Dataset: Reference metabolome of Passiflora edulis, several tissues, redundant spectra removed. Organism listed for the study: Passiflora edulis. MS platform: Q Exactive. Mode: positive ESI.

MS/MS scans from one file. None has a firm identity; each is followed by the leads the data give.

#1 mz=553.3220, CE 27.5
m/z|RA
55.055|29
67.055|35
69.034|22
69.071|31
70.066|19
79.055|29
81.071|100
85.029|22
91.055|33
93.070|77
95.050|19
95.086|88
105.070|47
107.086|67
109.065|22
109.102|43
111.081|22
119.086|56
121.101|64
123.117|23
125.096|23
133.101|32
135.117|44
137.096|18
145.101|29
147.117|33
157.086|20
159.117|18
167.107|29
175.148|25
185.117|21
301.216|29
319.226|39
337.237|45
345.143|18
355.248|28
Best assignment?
By mass alone: 159.117 C12H15+, 157.086 C8H13O3+, 147.117 C11H15+, 145.101 C11H13+, 137.096 C9H13O+, 135.117 C10H15+, 133.101 C10H13+, 125.096 C8H13O+, 123.117 C9H15+, 121.101 C9H13+, 119.086 C9H11+, 111.081 C7H11O+, 109.102 C8H13+, 109.065 C7H9O+, 107.086 C8H11+, 105.070 C8H9+, 95.086 C7H11+, 95.050 C6H7O+, 93.070 C7H9+, 91.055 C7H7+, 81.071 C6H9+, 79.055 C6H7+. Often a marker: 91.055 (benzyl or tropylium); isomers are possible.

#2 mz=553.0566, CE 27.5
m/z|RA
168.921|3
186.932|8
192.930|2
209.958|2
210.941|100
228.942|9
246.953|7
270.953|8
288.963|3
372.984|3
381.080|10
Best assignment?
Likely inorganic or metal-containing ion.

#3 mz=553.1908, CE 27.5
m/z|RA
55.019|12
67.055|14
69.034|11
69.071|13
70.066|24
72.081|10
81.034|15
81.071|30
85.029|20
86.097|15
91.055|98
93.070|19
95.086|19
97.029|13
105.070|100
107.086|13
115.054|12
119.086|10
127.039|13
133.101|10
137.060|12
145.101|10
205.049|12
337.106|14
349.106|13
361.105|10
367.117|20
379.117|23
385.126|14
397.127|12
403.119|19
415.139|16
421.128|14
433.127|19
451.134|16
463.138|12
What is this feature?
By mass alone: 145.101 C11H13+, 133.101 C10H13+, 127.039 C6H7O3+, 119.086 C9H11+, 115.054 C9H7+, 107.086 C8H11+, 105.070 C8H9+, 97.029 C5H5O2+, 95.086 C7H11+, 93.070 C7H9+, 91.055 C7H7+, 86.097 C5H12N+, 85.029 C4H5O2+, 81.071 C6H9+, 81.034 C5H5O+, 72.081 C4H10N+. Often a marker: 91.055 (benzyl or tropylium), 86.097 (leucine or isoleucine immonium); isomers are possible.

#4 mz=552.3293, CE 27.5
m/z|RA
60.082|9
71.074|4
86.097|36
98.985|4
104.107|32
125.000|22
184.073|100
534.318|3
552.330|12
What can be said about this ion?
A weak lead: LPC 18:2;O2, C26H50NO9P, [M+H]+.
Fragment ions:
60.082 C3H10N+
86.097 C5H12N+
104.107 C5H14NO+
125.000 C2H6O4P+
184.073 C5H15NO4P+
552.330 C26H51NO9P+ precursor

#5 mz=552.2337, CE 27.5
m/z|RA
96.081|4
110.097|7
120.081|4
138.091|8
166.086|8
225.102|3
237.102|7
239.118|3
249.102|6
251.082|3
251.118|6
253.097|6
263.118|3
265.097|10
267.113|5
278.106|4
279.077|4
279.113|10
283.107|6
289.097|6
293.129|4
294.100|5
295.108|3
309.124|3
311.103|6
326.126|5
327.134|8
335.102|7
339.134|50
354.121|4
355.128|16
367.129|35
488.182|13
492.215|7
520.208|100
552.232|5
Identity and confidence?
C29H34N3O8+; most likely C29H33N3O8 as [M+H]+. No structure assigned.
Fragment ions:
110.097 C7H12N+
138.091 C8H12NO+
166.086 C9H12NO2+
237.102 C15H13N2O+
249.102 C16H13N2O+
251.118 C16H15N2O+
253.097 C15H13N2O2+
265.097 C16H13N2O2+
267.113 C16H15N2O2+
279.113 C17H15N2O2+
283.107 C16H15N2O3+
311.103 C17H15N2O4+
335.102 C19H15N2O4+
339.134 C19H19N2O4+
367.129 C20H19N2O5+ loss of C9H15NO3
488.182 C27H26N3O6+ loss of C2H8O2
492.215 C27H30N3O6+ loss of C2H4O2
520.208 C28H30N3O7+ loss of CH4O
552.232 C29H34N3O8+ precursor

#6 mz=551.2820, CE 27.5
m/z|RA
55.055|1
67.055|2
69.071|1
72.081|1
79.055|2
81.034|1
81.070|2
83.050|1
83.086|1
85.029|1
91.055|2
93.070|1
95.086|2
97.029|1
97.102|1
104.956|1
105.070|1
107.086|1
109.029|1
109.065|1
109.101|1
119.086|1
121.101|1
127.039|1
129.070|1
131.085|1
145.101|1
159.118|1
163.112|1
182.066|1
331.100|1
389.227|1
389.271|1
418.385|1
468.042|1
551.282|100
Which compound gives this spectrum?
Tentative composition C27H44NaO10+. This spectrum alone may not be enough to confirm it.
Fragment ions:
55.055 C4H7+
67.055 C5H7+
69.071 C5H9+
79.055 C6H7+
81.034 C5H5O+
81.070 C6H9+
83.050 C5H7O+
83.086 C6H11+
85.029 C4H5O2+
91.055 C7H7+
93.070 C7H9+
95.086 C7H11+
97.029 C5H5O2+
97.102 C7H13+
105.070 C8H9+
107.086 C8H11+
109.029 C6H5O2+
109.065 C7H9O+
109.101 C8H13+
119.086 C9H11+
121.101 C9H13+
127.039 C6H7O3+
129.070 C10H9+
131.085 C10H11+
145.101 C11H13+
159.118 C12H15+
163.112 C11H15O+
331.100 C12H20NaO9+
551.282 C27H44NaO10+ precursor
Ranked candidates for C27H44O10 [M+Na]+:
CCC=CCC1C(=O)C=CC1CCCCCCCC(=O)OCC(O)COC1OC(CO)C(O)C(O)C1O: 13%
not listed: 87%

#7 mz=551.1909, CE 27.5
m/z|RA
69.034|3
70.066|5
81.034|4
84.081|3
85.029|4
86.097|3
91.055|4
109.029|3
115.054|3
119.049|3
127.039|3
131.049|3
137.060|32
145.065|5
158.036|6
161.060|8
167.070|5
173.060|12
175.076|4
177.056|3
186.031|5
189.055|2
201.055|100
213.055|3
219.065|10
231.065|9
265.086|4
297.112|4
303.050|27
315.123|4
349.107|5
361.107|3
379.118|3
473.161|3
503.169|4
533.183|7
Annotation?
C30H31O10+; most likely C30H30O10 as [M+H]+. No structure assigned.
Fragment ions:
85.029 C4H5O2+
137.060 C8H9O2+
145.065 C10H9O+
161.060 C10H9O2+
167.070 C9H11O3+
173.060 C11H9O2+
201.055 C12H9O3+
231.065 C13H11O4+
265.086 C17H13O3+
303.050 C15H11O7+
349.107 C21H17O5+
533.183 C30H29O9+ loss of H2O

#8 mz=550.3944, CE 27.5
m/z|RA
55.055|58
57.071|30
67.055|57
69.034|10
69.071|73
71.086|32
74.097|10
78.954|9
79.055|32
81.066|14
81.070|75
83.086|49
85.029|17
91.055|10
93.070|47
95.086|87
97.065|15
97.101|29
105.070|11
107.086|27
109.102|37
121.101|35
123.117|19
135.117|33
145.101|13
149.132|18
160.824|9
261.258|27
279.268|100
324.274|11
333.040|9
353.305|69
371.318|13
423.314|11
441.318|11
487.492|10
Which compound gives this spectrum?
By mass alone: 145.101 C11H13+, 135.117 C10H15+, 123.117 C9H15+, 121.101 C9H13+, 109.102 C8H13+, 107.086 C8H11+, 105.070 C8H9+, 97.101 C7H13+, 97.065 C6H9O+, 95.086 C7H11+, 93.070 C7H9+, 91.055 C7H7+, 85.029 C4H5O2+, 83.086 C6H11+, 81.070 C6H9+, 79.055 C6H7+, 74.097 C4H12N+.

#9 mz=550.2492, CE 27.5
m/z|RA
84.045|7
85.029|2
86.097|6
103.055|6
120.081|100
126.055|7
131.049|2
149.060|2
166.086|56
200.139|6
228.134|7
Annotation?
By mass alone: 126.055 C6H8NO2+, 120.081 C8H10N+, 103.055 C8H7+, 86.097 C5H12N+, 84.045 C4H6NO+. Often a marker: 120.081 (phenylalanine immonium); isomers are possible.

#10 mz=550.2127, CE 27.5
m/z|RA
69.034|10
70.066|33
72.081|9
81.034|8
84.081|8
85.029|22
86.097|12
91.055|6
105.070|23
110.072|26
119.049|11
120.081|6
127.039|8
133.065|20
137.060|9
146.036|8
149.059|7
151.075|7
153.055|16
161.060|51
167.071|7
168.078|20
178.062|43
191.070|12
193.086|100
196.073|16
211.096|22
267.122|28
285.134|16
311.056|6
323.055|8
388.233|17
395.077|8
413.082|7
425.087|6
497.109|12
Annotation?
Tentative composition C23H36NO14+.
Fragment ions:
69.034 C4H5O+
81.034 C5H5O+
85.029 C4H5O2+
91.055 C7H7+
105.070 C8H9+
119.049 C8H7O+
127.039 C6H7O3+
133.065 C9H9O+
137.060 C8H9O2+
149.059 C9H9O2+
151.075 C9H11O2+
153.055 C8H9O3+
161.060 C10H9O2+
167.071 C9H11O3+
168.078 C9H12O3+•
178.062 C10H10O3+•
191.070 C11H11O3+
193.086 C11H13O3+
196.073 C10H12O4+•
211.096 C11H15O4+
267.122 C14H19O5+
285.134 C14H21O6+
388.233 C19H34NO7+ loss of C4H2O7

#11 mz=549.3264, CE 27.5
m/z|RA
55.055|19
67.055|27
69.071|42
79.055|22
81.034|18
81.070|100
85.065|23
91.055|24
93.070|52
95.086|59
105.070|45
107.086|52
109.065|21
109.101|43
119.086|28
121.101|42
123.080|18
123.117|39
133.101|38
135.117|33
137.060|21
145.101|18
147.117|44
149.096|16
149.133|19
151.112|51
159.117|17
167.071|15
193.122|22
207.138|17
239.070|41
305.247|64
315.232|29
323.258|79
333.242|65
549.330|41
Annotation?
By mass alone: 167.071 C9H11O3+, 159.117 C12H15+, 151.112 C10H15O+, 149.133 C11H17+, 147.117 C11H15+, 145.101 C11H13+, 137.060 C8H9O2+, 135.117 C10H15+, 133.101 C10H13+, 123.117 C9H15+, 123.080 C8H11O+, 121.101 C9H13+, 119.086 C9H11+, 109.101 C8H13+, 109.065 C7H9O+, 107.086 C8H11+, 105.070 C8H9+, 95.086 C7H11+, 93.070 C7H9+, 91.055 C7H7+, 85.065 C5H9O+, 81.070 C6H9+, 81.034 C5H5O+, 79.055 C6H7+. Often a marker: 91.055 (benzyl or tropylium); isomers are possible.

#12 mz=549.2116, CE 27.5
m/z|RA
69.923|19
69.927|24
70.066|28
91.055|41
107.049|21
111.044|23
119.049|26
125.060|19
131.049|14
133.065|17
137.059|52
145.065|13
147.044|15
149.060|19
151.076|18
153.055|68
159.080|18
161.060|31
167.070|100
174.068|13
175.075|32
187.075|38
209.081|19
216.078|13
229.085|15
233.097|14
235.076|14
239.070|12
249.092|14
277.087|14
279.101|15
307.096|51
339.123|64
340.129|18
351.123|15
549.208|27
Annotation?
By mass alone: 153.055 C8H9O3+, 125.060 C7H9O2+, 111.044 C6H7O2+, 107.049 C7H7O+, 91.055 C7H7+. Often a marker: 91.055 (benzyl or tropylium); isomers are possible.

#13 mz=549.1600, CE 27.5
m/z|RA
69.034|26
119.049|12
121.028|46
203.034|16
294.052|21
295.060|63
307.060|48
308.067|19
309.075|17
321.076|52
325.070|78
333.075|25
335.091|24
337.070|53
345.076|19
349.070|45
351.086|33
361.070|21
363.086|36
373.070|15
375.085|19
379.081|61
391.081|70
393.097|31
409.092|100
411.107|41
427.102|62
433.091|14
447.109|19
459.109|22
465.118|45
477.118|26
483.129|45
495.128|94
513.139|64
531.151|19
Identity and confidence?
C26H29O13+; most likely C26H28O13 as [M+H]+. No structure assigned. Class: Flavonoids.
Fragment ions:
69.034 C4H5O+
119.049 C8H7O+
121.028 C7H5O2+
203.034 C11H7O4+
295.060 C17H11O5+
307.060 C18H11O5+
309.075 C18H13O5+
321.076 C19H13O5+
337.070 C19H13O6+
411.107 C22H19O8+ loss of C4H10O5
427.102 C22H19O9+ loss of C4H10O4
447.109 C25H19O8+ loss of CH10O5
459.109 C26H19O8+ loss of H10O5
465.118 C25H21O9+ loss of CH8O4
477.118 C26H21O9+ loss of H8O4
483.129 C25H23O10+ loss of CH6O3
495.128 C26H23O10+ loss of 3 H2O
513.139 C26H25O11+ loss of 2 H2O
531.151 C26H27O12+ loss of H2O

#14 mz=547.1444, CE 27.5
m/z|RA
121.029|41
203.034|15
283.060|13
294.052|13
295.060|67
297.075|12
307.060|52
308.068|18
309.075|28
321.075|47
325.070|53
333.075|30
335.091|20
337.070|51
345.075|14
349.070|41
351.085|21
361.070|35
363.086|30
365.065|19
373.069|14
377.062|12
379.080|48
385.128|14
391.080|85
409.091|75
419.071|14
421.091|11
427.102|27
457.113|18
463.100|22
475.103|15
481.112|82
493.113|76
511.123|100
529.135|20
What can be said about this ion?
Ion formula C26H27O13+; adduct and structure open.

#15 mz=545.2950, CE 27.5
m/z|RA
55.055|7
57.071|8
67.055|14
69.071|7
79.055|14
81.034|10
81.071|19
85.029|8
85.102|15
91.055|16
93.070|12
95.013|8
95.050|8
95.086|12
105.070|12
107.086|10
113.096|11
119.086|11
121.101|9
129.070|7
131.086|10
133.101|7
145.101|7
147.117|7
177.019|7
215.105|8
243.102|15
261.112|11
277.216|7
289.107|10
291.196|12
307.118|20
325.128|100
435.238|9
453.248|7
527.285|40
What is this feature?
Ion formula C27H45O11+; adduct and structure open.
Fragment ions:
55.055 C4H7+
57.071 C4H9+
67.055 C5H7+
69.071 C5H9+
79.055 C6H7+
81.034 C5H5O+
81.071 C6H9+
85.029 C4H5O2+
85.102 C6H13+
91.055 C7H7+
93.070 C7H9+
95.013 C5H3O2+
95.050 C6H7O+
95.086 C7H11+
105.070 C8H9+
107.086 C8H11+
113.096 C7H13O+
119.086 C9H11+
121.101 C9H13+
129.070 C10H9+
131.086 C10H11+
133.101 C10H13+
145.101 C11H13+
147.117 C11H15+
177.019 C9H5O4+
243.102 C15H15O3+
261.112 C15H17O4+
277.216 C18H29O2+
289.107 C16H17O5+
291.196 C18H27O3+
435.238 C24H35O7+ loss of C3H10O4
453.248 C24H37O8+ loss of C3H8O3
527.285 C27H43O10+ loss of H2O

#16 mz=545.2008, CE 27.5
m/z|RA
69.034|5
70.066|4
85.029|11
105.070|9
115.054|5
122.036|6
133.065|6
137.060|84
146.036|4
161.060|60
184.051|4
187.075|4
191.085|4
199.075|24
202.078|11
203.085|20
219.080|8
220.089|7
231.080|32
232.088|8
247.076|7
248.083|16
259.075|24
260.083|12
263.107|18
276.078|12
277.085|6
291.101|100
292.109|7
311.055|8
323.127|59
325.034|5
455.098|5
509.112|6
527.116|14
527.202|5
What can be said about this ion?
Ion formula C28H33O11+; adduct and structure open.
Fragment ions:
69.034 C4H5O+
85.029 C4H5O2+
105.070 C8H9+
115.054 C9H7+
133.065 C9H9O+
137.060 C8H9O2+
161.060 C10H9O2+
191.085 C15H11+
199.075 C13H11O2+
202.078 C16H10+•
203.085 C16H11+
219.080 C16H11O+
231.080 C17H11O+
247.076 C17H11O2+
248.083 C17H12O2+•
259.075 C18H11O2+
260.083 C18H12O2+•
263.107 C18H15O2+
276.078 C18H12O3+•
323.127 C20H19O4+
